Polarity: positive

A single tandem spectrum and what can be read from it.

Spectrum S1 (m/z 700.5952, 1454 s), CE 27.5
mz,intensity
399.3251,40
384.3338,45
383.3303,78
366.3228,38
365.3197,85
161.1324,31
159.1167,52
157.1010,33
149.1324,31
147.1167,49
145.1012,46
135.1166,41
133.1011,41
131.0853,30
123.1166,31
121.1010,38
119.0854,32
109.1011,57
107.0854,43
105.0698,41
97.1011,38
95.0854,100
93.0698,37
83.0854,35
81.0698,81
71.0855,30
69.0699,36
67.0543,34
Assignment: Fragments with one fitting formula: 161.1324 C12H17+, 159.1167 C12H15+, 157.1010 C12H13+, 149.1324 C11H17+, 147.1167 C11H15+, 145.1012 C11H13+, 135.1166 C10H15+, 133.1011 C10H13+, 131.0853 C10H11+, 119.0854 C9H11+, 109.1011 C8H13+, 107.0854 C8H11+, 105.0698 C8H9+, 97.1011 C7H13+, 95.0854 C7H11+, 93.0698 C7H9+, 83.0854 C6H11+, 81.0698 C6H9+, 71.0855 C5H11+, 69.0699 C5H9+, 67.0543 C5H7+. Formula: undetermined. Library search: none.
